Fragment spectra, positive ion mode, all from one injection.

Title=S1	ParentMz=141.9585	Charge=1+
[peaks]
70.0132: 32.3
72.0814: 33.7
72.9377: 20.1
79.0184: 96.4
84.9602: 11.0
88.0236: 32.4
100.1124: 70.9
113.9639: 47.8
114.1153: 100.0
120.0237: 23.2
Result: Reads as iron adduct ion (FeC3H4NO2+). A better scan would help confirm this. (p = 0.95). Eluted at 234 s.

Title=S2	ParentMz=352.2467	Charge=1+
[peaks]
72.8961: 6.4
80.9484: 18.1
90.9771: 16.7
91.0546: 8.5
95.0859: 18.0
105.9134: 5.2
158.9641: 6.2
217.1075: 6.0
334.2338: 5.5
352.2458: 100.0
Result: Small ions: 95.0859 C7H11+, 91.0546 C7H7+. Possible markers: 91.0546 (benzyl or tropylium). Eluted at 242 s.

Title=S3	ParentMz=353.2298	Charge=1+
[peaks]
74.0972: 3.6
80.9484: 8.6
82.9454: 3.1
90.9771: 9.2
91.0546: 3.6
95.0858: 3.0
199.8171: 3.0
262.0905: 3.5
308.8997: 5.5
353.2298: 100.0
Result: Composition C18H34NaO5+; not identified further. Another ion of the same compound would help confirm this. Eluted at 247 s.

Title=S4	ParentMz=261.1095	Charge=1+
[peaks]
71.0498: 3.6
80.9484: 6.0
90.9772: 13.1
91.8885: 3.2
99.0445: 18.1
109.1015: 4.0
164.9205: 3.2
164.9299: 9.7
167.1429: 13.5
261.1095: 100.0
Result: Composition C13H18NaO4+; not identified further. Another ion of the same compound would help confirm this. Eluted at 237 s.

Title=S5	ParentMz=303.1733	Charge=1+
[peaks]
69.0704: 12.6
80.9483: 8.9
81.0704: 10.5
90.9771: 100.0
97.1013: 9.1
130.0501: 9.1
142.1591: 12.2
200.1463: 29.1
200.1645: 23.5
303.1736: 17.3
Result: Composition C14H27N2O3S+; not identified further. A better scan would help confirm this. Eluted at 251 s.

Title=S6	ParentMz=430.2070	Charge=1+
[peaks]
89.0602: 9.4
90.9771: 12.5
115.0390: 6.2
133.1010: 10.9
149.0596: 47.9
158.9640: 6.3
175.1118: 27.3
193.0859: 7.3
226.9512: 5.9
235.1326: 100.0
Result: C20H32NO9+; most likely C20H28O9 as [M+NH4]+. No structure assigned. Class: Benzene and substituted derivatives. A better scan would help confirm this. (p = 0.92). Eluted at 240 s.
Chance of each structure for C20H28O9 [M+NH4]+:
  O=C(CCCC(=O)OCCOCCOC(=O)c1ccccc1)OCCOCCO (in silico) (11%)
  none of these (89%)

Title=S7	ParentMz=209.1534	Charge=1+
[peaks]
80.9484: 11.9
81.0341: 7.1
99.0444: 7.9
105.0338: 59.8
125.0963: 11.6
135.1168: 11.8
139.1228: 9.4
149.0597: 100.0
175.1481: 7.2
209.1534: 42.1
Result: Main product ions: 135.1168 C10H15+, 125.0963 C8H13O+, 105.0338 C7H5O+, 99.0444 C5H7O2+, 81.0341 C5H5O+. Ion formula probably C13H21O2+. Eluted at 225 s.

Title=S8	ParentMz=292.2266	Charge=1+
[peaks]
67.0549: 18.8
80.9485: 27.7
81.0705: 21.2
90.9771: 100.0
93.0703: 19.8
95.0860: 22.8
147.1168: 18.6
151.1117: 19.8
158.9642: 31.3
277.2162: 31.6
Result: Ion formula probably C18H30NO2+. Another ion of the same compound would help confirm this. (p = 0.86). Eluted at 246 s.

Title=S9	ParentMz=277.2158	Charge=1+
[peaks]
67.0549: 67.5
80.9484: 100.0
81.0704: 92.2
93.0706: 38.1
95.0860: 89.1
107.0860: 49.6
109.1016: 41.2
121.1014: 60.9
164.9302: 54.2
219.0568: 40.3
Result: Main product ions: 121.1014 C9H13+, 95.0860 C7H11+, 81.0704 C6H9+, 67.0549 C5H7+. Composition C18H29O2+; not identified further. (p = 1.00). Eluted at 249 s.

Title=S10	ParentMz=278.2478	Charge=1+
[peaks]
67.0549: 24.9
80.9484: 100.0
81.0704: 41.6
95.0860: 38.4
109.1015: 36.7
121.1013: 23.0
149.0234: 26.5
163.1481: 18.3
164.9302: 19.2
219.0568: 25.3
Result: Main product ions: 95.0860 C7H11+, 81.0704 C6H9+. Ion formula probably C18H32NO+. (p = 0.64). Eluted at 245 s.

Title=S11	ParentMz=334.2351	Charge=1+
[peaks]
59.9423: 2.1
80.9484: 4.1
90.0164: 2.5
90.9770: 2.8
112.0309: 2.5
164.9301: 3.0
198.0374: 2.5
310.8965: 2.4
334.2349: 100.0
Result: Ion formula probably C18H33NNaO3+. A better scan would help confirm this. Eluted at 251 s.

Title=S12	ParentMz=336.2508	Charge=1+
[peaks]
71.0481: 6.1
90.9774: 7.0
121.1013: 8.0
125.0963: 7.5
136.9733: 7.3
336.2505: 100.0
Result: Composition C18H35NNaO3+; not identified further. Another ion of the same compound would help confirm this. Eluted at 242 s.

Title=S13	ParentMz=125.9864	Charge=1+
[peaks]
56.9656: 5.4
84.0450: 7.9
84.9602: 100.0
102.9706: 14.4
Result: Reads as calcium adduct ion (CaC3H4NO2+). (p = 0.65). Eluted at 246 s.

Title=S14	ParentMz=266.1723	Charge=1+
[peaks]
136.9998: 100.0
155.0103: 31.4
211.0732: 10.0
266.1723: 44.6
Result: Composition C13H25NNaO3+; not identified further. Another ion of the same compound would help confirm this. Eluted at 229 s.

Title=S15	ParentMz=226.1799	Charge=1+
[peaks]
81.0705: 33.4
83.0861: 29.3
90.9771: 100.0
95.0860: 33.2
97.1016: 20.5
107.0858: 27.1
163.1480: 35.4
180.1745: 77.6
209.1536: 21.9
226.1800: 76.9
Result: Neutral losses: NH3 to 209.1536, CH2O2 to 180.1745. Main product ions: 180.1745 C12H22N+, 163.1480 C12H19+, 81.0705 C6H9+. Ion formula probably C13H24NO2+. (p = 0.88). Eluted at 229 s.

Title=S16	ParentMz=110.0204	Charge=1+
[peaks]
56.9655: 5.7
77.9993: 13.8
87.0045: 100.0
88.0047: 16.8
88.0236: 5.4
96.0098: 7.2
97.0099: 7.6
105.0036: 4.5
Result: Reads as magnesium adduct ion (MgC2H4N3O+). A better scan would help confirm this. (p = 0.89). Eluted at 239 s.

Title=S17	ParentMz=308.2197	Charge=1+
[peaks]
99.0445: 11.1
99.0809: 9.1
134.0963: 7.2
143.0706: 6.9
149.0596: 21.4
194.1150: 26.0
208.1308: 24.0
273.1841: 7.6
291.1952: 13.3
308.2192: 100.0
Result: Neutral losses: H2O + NH3 to 273.1841. Ion formula probably C16H31NNaO3+. A better scan would help confirm this. (p = 0.75). Eluted at 243 s.

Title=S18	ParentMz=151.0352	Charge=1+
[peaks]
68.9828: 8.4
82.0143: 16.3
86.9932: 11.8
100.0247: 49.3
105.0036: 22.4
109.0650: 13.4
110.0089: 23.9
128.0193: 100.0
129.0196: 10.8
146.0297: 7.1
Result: Reads as magnesium adduct ion (MgC5H7N2O2+). (p = 0.79). Eluted at 226 s.

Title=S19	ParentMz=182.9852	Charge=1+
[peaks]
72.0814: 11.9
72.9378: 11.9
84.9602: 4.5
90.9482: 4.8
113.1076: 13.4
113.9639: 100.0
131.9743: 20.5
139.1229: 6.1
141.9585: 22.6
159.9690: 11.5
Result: Reads as inorganic or metal-containing ion. (p = 0.80). Eluted at 248 s.

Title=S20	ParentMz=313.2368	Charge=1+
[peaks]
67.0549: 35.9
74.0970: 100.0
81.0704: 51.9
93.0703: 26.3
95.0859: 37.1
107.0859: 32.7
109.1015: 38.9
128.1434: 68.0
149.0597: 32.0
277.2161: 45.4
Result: Neutral losses: 2 H2O to 277.2161. Fragments: 277.2161 C18H29O2+, 81.0704 C6H9+. C18H33O4+; most likely C18H32O4 as [M+H]+. No structure assigned. (p = 0.80). Eluted at 232 s.

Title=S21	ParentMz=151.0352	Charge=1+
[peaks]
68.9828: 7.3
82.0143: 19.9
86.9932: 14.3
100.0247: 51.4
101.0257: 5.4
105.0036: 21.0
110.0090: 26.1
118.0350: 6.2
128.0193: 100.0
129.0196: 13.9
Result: Reads as magnesium adduct ion (MgC5H7N2O2+). (p = 0.79). Eluted at 248 s.

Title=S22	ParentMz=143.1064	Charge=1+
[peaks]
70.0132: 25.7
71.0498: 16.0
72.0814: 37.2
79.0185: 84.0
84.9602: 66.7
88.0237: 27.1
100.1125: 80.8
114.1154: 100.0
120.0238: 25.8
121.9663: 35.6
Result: C8H15O2+; most likely C8H14O2 as [M+H]+. No structure assigned. Much of the strong signal is not assigned to this ion. Eluted at 230 s.

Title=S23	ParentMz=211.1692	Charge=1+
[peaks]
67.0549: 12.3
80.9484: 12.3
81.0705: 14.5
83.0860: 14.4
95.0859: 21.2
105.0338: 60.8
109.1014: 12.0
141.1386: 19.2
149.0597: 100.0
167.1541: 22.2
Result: C13H23O2+; most likely C13H22O2 as [M+H]+. No structure assigned. Much of the strong signal is not assigned to this ion. Eluted at 250 s.

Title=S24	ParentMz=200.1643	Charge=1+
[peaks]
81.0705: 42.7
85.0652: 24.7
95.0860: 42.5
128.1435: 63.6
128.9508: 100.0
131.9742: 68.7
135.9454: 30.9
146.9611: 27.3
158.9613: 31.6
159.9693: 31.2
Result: Assigned ions: 95.0860 C7H11+, 85.0652 C5H9O+, 81.0705 C6H9+. Ion formula probably C11H22NO2+. Much of the strong signal is not assigned to this ion. Eluted at 239 s.

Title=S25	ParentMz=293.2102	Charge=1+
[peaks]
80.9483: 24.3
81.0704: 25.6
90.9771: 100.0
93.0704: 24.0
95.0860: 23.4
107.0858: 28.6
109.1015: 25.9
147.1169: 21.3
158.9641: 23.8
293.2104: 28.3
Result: Fragments: 109.1015 C8H13+, 107.0858 C8H11+, 93.0704 C7H9+, 81.0704 C6H9+. Composition C18H29O3+; not identified further. (p = 1.00). Eluted at 235 s.

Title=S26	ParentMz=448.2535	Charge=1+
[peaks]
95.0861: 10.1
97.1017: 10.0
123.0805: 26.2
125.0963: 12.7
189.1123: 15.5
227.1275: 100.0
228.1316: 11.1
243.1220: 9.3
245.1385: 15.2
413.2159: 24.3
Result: Peaks explained: 245.1385 C12H21O5+, 227.1275 C12H19O4+, 189.1123 C9H17O4+, 125.0963 C8H13O+, 123.0805 C8H11O+, 95.0861 C7H11+. Ion formula probably C21H38NO9+. Eluted at 232 s.

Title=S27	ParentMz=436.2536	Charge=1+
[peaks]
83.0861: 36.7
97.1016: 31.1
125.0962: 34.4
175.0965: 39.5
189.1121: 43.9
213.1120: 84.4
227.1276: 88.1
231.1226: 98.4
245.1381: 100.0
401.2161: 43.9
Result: Assigned ions: 245.1381 C12H21O5+, 231.1226 C11H19O5+. Ion formula probably C20H38NO9+. Eluted at 229 s.

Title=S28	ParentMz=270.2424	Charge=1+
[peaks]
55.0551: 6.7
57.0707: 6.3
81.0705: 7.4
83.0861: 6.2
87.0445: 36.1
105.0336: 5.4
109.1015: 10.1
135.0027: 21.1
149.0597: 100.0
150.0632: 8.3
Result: Peaks explained: 109.1015 C8H13+, 87.0445 C4H7O2+, 81.0705 C6H9+, 55.0551 C4H7+. Composition C16H32NO2+; not identified further. Much of the strong signal is not assigned to this ion. Eluted at 241 s.

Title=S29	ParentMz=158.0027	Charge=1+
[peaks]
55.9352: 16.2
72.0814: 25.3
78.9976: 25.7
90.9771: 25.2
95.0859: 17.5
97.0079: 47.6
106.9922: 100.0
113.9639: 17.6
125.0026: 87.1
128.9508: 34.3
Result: No annotation. Eluted at 236 s.

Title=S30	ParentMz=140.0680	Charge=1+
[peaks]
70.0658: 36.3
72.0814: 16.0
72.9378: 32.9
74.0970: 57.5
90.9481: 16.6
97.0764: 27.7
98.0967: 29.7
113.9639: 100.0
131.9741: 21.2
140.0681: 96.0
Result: Ion formula probably C5H11NNaO2+. This spectrum alone may not be enough to confirm it. Much of the strong signal is not assigned to this ion. Eluted at 236 s.

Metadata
Organism or sample type: Homo sapiens
Instrument: Q Exactive
Study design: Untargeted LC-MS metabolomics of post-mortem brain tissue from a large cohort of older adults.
Material: brain tissue
Study: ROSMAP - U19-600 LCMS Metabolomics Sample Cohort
